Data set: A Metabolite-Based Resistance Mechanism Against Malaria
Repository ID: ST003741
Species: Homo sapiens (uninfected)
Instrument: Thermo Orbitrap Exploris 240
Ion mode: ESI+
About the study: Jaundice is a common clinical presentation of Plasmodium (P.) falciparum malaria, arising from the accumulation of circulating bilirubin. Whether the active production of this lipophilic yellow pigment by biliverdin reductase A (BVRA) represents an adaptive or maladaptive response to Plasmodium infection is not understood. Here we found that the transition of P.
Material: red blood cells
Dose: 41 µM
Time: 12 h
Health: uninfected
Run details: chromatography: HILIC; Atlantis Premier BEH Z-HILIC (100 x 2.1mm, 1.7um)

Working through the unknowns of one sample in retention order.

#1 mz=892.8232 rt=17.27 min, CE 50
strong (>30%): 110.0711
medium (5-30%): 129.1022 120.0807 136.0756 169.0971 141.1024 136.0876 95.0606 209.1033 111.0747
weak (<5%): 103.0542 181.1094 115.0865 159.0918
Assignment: Low-mass fragments fit 169.0971 C8H13N2O2+, 141.1024 C7H13N2O+, 136.0756 C8H10NO+, 129.1022 C6H13N2O+, 120.0807 C8H10N+, 110.0711 C5H8N3+, 95.0606 C5H7N2+. The spectrum may be mixed.

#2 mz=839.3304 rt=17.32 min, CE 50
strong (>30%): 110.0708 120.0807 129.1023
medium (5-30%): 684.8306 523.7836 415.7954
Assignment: Low-mass fragments fit 129.1023 C6H13N2O+, 120.0807 C8H10N+, 110.0708 C5H8N3+.

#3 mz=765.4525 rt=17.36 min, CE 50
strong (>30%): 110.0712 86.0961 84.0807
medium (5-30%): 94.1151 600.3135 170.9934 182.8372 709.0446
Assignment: Low-mass fragments fit 110.0712 C5H8N3+, 86.0961 C5H12N+, 84.0807 C5H10N+. The spectrum may be mixed.
